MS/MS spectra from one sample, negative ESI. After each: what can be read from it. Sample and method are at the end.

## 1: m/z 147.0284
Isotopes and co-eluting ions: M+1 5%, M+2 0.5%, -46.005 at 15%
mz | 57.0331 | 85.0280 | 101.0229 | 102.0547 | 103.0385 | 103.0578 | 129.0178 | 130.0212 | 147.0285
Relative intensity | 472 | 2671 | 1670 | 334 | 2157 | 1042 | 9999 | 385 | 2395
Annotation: Ion formula C5H7O5-; adduct and structure open. A better scan would help confirm this. It comes off at 9.0 min. CE 35.

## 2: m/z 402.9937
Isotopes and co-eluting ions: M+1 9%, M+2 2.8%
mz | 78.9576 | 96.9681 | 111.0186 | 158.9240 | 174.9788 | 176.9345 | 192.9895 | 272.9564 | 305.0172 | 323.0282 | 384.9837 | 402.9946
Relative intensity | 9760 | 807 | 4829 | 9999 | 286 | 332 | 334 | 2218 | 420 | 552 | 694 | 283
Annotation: [M-H]- of C9H14N2O12P2; best candidate, uncertain: Uridine 5'-diphosphate, O=c1ccn(C2OC(COP(=O)(O)OP(=O)(O)O)C(O)C2O)c(=O)[nH]1. Much of the strong signal is not assigned to this ion. It comes off at 9.8 min. CE 35.

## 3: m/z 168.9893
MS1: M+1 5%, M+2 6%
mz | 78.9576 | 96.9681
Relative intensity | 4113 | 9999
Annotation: Likely Dihydroxyacetone phosphate, O=C(CO)COP(=O)(O)O (C3H7O6P, [M-H]-). Much of the strong signal is not assigned to this ion. It comes off at 9.0 min. CE 35.

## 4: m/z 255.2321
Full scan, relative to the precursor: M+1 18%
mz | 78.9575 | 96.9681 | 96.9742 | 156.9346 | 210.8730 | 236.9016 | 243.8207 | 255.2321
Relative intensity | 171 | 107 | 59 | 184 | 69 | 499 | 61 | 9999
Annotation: Ion formula probably C16H31O2-. It comes off at 9.9 min. CE 35.

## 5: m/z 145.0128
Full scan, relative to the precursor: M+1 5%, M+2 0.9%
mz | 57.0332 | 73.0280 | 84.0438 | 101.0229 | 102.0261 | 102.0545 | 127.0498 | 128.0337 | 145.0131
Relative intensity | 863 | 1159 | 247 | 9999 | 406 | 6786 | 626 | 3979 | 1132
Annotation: Ion formula probably C5H5O5-. The call may need more than this one scan. Much of the strong signal is not assigned to this ion. It comes off at 9.1 min. CE 35.

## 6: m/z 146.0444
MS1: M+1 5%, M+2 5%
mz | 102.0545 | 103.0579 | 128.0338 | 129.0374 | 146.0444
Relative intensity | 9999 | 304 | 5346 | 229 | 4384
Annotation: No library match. Formula: undetermined. Losses from the precursor: H2O to 128.0338, CO2 to 102.0545. It comes off at 9.8 min. CE 35.

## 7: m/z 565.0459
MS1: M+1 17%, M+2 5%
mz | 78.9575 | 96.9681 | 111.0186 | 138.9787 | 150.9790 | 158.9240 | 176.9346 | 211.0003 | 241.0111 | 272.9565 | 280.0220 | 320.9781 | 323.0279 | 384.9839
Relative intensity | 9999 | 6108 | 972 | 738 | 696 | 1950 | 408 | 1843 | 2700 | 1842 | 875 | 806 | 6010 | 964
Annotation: Ion formula C15H23N2O17P2-; adduct and structure open. Much of the strong signal is not assigned to this ion. It comes off at 10.0 min. CE 35.

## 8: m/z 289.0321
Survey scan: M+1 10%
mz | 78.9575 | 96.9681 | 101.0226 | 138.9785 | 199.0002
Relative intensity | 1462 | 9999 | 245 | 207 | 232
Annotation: Ion formula C7H14O10P-; adduct and structure open. A better scan would help confirm this. Much of the strong signal is not assigned to this ion. It comes off at 9.5 min. CE 35.

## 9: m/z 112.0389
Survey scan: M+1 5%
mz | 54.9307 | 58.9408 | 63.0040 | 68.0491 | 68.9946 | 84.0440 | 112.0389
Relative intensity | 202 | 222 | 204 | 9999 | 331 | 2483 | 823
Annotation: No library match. Formula: undetermined. Losses from the precursor: CO to 84.0440, CO2 to 68.0491. It comes off at 8.7 min. CE 35.

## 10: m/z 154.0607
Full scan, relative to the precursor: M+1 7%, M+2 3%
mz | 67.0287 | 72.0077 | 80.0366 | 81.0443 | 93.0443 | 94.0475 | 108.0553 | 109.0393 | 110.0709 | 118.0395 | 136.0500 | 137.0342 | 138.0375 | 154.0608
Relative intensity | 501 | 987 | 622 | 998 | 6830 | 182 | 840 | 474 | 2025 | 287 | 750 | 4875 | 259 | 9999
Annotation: Ion formula probably C6H8N3O2-. The call may need more than this one scan. It comes off at 9.0 min. CE 40.

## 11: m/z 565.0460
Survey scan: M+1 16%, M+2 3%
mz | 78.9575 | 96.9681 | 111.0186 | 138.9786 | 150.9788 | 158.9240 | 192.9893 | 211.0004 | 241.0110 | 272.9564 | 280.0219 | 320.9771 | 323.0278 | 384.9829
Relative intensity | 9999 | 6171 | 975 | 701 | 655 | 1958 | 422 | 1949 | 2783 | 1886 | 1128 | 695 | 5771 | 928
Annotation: Ion formula C15H23N2O17P2-; adduct and structure open. Much of the strong signal is not assigned to this ion. It comes off at 9.6 min. CE 35.

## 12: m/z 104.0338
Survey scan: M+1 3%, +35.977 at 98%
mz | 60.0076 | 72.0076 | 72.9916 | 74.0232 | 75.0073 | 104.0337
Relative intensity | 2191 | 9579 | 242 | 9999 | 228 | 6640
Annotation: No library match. Formula: undetermined. Losses from the precursor: CH2O to 74.0232, CH4O to 72.0076. It comes off at 9.1 min. CE 35.

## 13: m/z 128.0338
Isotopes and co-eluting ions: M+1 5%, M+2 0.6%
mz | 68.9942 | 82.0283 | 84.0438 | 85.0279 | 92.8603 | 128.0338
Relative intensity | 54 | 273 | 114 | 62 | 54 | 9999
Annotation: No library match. Formula: undetermined. Losses from the precursor: HNCO to 85.0279, CO2 to 84.0438, CH2O2 to 82.0283. It comes off at 9.7 min. CE 35.

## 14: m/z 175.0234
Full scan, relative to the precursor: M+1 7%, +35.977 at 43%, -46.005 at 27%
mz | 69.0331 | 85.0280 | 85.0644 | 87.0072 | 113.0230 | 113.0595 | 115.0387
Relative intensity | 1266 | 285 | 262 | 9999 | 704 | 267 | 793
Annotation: Ion formula C6H7O6-; adduct and structure open. Much of the strong signal is not assigned to this ion. It comes off at 8.8 min. CE 35.

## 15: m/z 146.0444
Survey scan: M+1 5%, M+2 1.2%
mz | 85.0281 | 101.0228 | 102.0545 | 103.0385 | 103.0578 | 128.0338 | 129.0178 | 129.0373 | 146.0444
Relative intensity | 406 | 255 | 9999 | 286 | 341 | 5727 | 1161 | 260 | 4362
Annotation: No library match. Formula: undetermined. Losses from the precursor: NH3 to 129.0178, H2O to 128.0338, CO2 to 102.0545. It comes off at 9.0 min. CE 35.

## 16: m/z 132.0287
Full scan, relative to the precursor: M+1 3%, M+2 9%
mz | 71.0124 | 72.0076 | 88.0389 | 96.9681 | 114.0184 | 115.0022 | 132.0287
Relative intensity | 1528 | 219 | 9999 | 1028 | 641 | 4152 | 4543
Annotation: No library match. Formula: undetermined. Losses from the precursor: NH3 to 115.0022, CO2 to 88.0389. Small ions: 114.0184 C4H4NO3-. It comes off at 9.2 min. CE 35.

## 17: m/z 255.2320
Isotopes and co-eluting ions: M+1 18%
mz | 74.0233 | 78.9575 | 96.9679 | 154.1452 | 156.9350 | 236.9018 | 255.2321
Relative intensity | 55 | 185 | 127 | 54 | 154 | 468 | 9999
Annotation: Ion formula probably C16H31O2-. It comes off at 9.5 min. CE 35.

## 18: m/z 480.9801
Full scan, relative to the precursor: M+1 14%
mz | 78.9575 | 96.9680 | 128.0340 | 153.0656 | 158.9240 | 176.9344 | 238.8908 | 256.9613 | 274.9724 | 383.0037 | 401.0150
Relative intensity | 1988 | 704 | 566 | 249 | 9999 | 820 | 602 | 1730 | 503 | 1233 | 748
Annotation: [M-H]- of C10H17N2O14P3; best candidate, uncertain: TTP, Cc1cn(C2CC(O)C(COP(=O)(O)OP(=O)(O)OP(=O)(O)O)O2)c(=O)[nH]c1=O. Much of the strong signal is not assigned to this ion. It comes off at 9.5 min. CE 35.

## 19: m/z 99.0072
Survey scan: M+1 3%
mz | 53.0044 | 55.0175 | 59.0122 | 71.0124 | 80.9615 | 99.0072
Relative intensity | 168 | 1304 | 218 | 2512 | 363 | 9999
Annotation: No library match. Formula: undetermined. Losses from the precursor: CO to 71.0124, CO2 to 55.0175. It comes off at 8.9 min. CE 35.

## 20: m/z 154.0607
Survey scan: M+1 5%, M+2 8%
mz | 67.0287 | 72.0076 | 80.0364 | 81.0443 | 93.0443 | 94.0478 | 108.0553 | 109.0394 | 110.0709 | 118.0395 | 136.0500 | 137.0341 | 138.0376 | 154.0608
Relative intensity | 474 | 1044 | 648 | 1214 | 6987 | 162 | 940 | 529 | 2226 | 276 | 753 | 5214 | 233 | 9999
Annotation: Ion formula probably C6H8N3O2-. The call may need more than this one scan. It comes off at 9.6 min. CE 40.

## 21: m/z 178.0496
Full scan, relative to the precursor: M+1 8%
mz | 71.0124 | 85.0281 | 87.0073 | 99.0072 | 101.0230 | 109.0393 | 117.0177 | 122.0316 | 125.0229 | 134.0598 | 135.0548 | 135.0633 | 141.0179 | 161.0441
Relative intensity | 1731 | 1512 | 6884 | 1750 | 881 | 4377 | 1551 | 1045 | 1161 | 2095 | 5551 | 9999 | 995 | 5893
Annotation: Ion formula probably C9H8NO3-. The call may need more than this one scan. Much of the strong signal is not assigned to this ion. It comes off at 9.6 min. CE 35.

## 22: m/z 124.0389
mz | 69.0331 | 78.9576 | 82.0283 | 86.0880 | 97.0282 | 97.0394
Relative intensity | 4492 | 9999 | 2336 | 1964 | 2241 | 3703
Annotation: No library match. Formula: undetermined. The spectrum may be mixed. It comes off at 9.9 min. CE 35.

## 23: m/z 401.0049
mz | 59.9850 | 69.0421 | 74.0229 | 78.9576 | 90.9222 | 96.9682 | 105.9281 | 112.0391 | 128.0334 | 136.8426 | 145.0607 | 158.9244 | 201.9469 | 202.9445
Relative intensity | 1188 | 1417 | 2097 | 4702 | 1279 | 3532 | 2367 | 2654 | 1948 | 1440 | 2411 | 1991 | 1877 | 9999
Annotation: Reads as inorganic or metal-containing ion. Estimated probability 0.65. It comes off at 8.8 min. CE 35.

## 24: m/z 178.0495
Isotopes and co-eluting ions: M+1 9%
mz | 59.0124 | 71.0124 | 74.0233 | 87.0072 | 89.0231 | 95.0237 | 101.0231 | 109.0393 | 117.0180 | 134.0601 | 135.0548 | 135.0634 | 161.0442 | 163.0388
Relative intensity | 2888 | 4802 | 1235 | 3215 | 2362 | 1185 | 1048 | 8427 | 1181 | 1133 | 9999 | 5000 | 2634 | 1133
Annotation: Ion formula probably C9H8NO3-. The call may need more than this one scan. Much of the strong signal is not assigned to this ion. It comes off at 8.9 min. CE 35.

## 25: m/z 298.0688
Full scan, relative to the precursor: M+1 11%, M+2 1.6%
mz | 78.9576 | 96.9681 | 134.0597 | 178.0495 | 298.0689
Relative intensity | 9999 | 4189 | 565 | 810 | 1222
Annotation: Ion formula C9H17NO8P-; adduct and structure open. A better scan would help confirm this. Much of the strong signal is not assigned to this ion. It comes off at 8.8 min. CE 35.

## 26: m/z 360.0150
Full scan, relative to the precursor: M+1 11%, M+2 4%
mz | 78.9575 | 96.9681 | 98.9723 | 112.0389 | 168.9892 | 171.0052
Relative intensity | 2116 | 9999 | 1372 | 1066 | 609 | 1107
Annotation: Reads as inorganic or metal-containing ion. Estimated probability 0.65. It comes off at 8.8 min. CE 35.

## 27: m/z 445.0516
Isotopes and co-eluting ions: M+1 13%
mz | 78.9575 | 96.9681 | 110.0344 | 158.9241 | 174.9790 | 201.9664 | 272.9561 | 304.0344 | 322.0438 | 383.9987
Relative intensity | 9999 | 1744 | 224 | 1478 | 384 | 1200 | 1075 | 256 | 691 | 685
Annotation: Likely Cdp-ethanolamine, NCCOP(=O)(O)OP(=O)(O)OCC1OC(n2ccc(N)nc2=O)C(O)C1O (C11H20N4O11P2, [M-H]-). Much of the strong signal is not assigned to this ion. It comes off at 9.4 min. CE 35.

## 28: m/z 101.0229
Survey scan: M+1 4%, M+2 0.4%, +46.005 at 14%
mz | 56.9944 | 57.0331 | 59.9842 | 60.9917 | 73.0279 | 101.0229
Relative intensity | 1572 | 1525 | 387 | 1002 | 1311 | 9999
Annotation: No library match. Formula: undetermined. Losses from the precursor: CO to 73.0279, CO2 to 57.0331. It comes off at 9.1 min. CE 35.

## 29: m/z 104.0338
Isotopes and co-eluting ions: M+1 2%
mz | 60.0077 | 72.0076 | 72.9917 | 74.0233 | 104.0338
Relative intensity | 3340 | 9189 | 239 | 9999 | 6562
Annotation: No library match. Formula: undetermined. Losses from the precursor: CH2O to 74.0233, CH4O to 72.0076. It comes off at 10.1 min. CE 35.

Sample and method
Species: Saccharomyces cerevisiae
MS platform: Thermo Q Exactive Orbitrap
Medium: yeast Synthetic Complete Medium
Extract: 80% methanol
Genotype: wild type
Material: yeast cells
Title: A pathogenic role for histone H3 copper reductase activity in a yeast model of Friedreich’s Ataxia
